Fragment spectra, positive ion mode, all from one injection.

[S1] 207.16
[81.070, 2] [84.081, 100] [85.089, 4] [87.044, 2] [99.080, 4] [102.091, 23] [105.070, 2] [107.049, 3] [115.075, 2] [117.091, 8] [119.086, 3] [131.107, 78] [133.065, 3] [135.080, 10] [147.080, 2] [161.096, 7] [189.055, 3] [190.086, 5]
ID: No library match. No confident formula. Small ions: 135.080 C9H11O+, 131.107 C7H15O2+, 84.081 C5H10N+. Commonly read as 84.081 (lysine or pipecolate immonium), though other structures fit. Eluted at 4.6 min.

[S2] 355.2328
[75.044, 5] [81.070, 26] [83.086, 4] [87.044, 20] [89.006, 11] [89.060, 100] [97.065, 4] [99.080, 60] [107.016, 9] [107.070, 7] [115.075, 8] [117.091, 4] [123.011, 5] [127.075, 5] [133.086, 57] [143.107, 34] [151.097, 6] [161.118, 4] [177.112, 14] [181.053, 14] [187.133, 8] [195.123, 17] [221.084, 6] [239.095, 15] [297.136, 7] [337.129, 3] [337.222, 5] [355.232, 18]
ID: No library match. No confident formula. Small ions: 143.107 C8H15O2+, 133.086 C6H13O3+, 127.075 C7H11O2+, 115.075 C6H11O2+, 107.070 C4H11O3+, 99.080 C6H11O+, 89.060 C4H9O2+, 87.044 C4H7O2+, 81.070 C6H9+, 75.044 C3H7O2+. Commonly read as 133.086 (polyethylene glycol unit), 89.060 (polyethylene glycol unit), though other structures fit. Eluted at 4.5 min.

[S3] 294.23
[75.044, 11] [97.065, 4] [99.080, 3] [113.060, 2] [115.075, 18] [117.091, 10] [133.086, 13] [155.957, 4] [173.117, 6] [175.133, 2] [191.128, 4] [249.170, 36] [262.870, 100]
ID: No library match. No confident formula. Small ions: 75.044 C3H7O2+. Eluted at 4.5 min.

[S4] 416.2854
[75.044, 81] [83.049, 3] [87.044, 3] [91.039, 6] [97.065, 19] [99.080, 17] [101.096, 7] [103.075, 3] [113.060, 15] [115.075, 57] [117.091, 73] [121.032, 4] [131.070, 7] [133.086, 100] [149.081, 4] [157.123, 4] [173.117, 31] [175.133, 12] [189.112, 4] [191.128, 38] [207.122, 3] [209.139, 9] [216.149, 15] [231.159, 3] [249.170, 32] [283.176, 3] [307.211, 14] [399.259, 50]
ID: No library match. No confident formula. Small ions: 173.117 C9H17O3+, 133.086 C6H13O3+, 131.070 C6H11O3+, 117.091 C6H13O2+, 115.075 C6H11O2+, 113.060 C6H9O2+, 101.096 C6H13O+, 99.080 C6H11O+, 97.065 C6H9O+, 91.039 C3H7O3+, 75.044 C3H7O2+. Commonly read as 133.086 (polyethylene glycol unit), though other structures fit. Eluted at 4.5 min.

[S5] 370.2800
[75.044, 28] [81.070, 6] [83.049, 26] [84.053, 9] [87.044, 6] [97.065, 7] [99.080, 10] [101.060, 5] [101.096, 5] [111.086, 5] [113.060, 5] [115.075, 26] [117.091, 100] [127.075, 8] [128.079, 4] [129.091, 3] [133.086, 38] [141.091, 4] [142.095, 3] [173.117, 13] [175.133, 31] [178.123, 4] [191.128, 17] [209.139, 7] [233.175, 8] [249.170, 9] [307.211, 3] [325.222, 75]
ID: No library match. No confident formula. Small ions: 133.086 C6H13O3+, 127.075 C7H11O2+, 117.091 C6H13O2+, 115.075 C6H11O2+, 101.060 C5H9O2+, 99.080 C6H11O+, 97.065 C6H9O+, 87.044 C4H7O2+, 83.049 C5H7O+, 81.070 C6H9+, 75.044 C3H7O2+. Commonly read as 133.086 (polyethylene glycol unit), though other structures fit. Eluted at 4.6 min.

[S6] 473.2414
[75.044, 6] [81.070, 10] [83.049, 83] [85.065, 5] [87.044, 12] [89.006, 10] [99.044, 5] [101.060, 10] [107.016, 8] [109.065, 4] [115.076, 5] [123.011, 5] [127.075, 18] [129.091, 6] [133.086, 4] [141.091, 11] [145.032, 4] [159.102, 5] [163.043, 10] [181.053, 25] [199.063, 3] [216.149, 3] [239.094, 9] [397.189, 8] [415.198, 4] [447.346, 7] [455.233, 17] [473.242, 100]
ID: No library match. No confident formula. Small ions: 159.102 C8H15O3+, 141.091 C8H13O2+, 129.091 C7H13O2+, 127.075 C7H11O2+, 115.076 C6H11O2+, 101.060 C5H9O2+, 99.044 C5H7O2+, 87.044 C4H7O2+, 85.065 C5H9O+, 83.049 C5H7O+, 81.070 C6H9+, 75.044 C3H7O2+. Eluted at 4.4 min.

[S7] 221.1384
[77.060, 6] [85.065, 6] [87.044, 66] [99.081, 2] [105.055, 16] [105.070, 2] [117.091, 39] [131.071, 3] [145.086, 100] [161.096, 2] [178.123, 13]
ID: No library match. No confident formula. Small ions: 145.086 C7H13O3+, 117.091 C6H13O2+, 105.055 C4H9O3+, 87.044 C4H7O2+, 85.065 C5H9O+, 77.060 C3H9O2+. Eluted at 4.5 min.

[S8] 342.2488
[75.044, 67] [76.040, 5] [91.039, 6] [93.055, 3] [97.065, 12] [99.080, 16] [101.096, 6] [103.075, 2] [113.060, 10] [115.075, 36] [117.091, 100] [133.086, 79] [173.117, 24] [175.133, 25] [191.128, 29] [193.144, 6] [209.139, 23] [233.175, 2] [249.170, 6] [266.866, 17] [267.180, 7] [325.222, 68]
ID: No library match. No confident formula. Small ions: 133.086 C6H13O3+, 117.091 C6H13O2+, 115.075 C6H11O2+, 113.060 C6H9O2+, 101.096 C6H13O+, 99.080 C6H11O+, 97.065 C6H9O+, 91.039 C3H7O3+, 76.040 C2H6NO2+, 75.044 C3H7O2+. Commonly read as 133.086 (polyethylene glycol unit), though other structures fit. Eluted at 4.5 min.

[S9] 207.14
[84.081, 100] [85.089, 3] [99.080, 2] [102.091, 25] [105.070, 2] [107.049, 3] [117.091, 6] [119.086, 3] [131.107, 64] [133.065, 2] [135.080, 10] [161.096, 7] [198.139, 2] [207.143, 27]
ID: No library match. No confident formula. Small ions: 131.107 C7H15O2+, 117.091 C6H13O2+. Eluted at 4.6 min.

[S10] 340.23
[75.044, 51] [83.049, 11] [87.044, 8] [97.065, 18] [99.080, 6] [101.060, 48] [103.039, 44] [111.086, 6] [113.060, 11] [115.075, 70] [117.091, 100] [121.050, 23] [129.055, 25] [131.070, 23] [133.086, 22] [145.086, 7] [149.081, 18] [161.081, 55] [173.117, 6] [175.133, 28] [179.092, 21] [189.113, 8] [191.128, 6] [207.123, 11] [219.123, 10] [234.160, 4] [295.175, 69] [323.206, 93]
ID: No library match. No confident formula. Small ions: 133.086 C6H13O3+, 131.070 C6H11O3+, 129.055 C6H9O3+, 117.091 C6H13O2+, 115.075 C6H11O2+, 113.060 C6H9O2+, 103.039 C4H7O3+, 101.060 C5H9O2+, 99.080 C6H11O+, 97.065 C6H9O+, 87.044 C4H7O2+, 83.049 C5H7O+, 75.044 C3H7O2+. Commonly read as 133.086 (polyethylene glycol unit), though other structures fit. Eluted at 4.6 min.

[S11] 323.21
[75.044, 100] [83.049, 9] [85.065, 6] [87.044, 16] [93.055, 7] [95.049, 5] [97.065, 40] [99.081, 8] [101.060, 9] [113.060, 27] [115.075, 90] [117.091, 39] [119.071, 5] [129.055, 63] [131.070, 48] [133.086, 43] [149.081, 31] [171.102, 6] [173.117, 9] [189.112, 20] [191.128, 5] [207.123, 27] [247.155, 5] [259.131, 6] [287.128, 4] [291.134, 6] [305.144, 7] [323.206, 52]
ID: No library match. No confident formula. Small ions: 173.117 C9H17O3+, 133.086 C6H13O3+, 131.070 C6H11O3+, 119.071 C5H11O3+, 117.091 C6H13O2+, 115.075 C6H11O2+, 113.060 C6H9O2+, 101.060 C5H9O2+, 99.081 C6H11O+, 97.065 C6H9O+, 95.049 C6H7O+, 93.055 C3H9O3+, 87.044 C4H7O2+, 85.065 C5H9O+, 83.049 C5H7O+, 75.044 C3H7O2+. Commonly read as 133.086 (polyethylene glycol unit), though other structures fit. Eluted at 4.5 min.

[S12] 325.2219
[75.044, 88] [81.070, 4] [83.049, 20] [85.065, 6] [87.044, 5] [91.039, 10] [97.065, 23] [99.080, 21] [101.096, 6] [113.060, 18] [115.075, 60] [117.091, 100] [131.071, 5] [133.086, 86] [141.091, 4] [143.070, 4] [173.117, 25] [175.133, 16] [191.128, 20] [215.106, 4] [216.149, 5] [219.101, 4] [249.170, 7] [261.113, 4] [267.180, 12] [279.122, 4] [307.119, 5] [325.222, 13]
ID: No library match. No confident formula. Small ions: 117.091 C6H13O2+, 115.075 C6H11O2+, 113.060 C6H9O2+, 101.096 C6H13O+, 97.065 C6H9O+, 91.039 C3H7O3+, 87.044 C4H7O2+, 85.065 C5H9O+, 83.049 C5H7O+, 75.044 C3H7O2+. Eluted at 4.4 min.

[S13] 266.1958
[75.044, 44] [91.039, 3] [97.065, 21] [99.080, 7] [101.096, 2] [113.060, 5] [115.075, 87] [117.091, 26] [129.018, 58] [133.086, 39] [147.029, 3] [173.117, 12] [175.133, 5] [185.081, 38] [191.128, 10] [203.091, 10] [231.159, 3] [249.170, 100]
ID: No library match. No confident formula. Small ions: 75.044 C3H7O2+. Eluted at 4.5 min.

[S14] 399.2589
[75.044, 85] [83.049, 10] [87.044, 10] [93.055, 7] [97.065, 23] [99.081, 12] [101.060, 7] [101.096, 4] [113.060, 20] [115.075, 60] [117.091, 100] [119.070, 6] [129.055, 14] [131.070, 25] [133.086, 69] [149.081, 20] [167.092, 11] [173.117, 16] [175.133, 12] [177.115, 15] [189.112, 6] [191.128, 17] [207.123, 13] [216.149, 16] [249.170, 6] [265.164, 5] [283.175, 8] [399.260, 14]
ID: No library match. No confident formula. Small ions: 173.117 C9H17O3+, 133.086 C6H13O3+, 131.070 C6H11O3+, 129.055 C6H9O3+, 119.070 C5H11O3+, 117.091 C6H13O2+, 115.075 C6H11O2+, 113.060 C6H9O2+, 101.060 C5H9O2+, 99.081 C6H11O+, 97.065 C6H9O+, 93.055 C3H9O3+, 87.044 C4H7O2+, 83.049 C5H7O+, 75.044 C3H7O2+. Commonly read as 133.086 (polyethylene glycol unit), though other structures fit. Eluted at 4.6 min.

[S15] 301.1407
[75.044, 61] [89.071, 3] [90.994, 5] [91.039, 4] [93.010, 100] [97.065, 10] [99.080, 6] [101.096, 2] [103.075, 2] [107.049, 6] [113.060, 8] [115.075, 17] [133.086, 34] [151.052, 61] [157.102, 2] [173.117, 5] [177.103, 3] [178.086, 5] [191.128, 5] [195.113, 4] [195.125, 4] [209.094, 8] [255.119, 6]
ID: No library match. No confident formula. Small ions: 133.086 C6H13O3+, 107.049 C7H7O+, 99.080 C6H11O+, 97.065 C6H9O+, 75.044 C3H7O2+. Commonly read as 133.086 (polyethylene glycol unit), though other structures fit. Eluted at 4.4 min.

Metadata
Source given for the study: environmental samples
MS platform: Q Exactive
Preparation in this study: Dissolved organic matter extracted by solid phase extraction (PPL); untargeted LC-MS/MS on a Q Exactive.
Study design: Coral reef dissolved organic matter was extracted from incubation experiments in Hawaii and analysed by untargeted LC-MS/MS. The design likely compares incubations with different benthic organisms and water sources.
Sample metadata: material: coral reef dissolved organic matter (PPL extract); extract: solid phase extraction PPL; setting: coral reef incubation experiment
Study: Coral reef DOM - REACTOME Hawaii 2017
Accession: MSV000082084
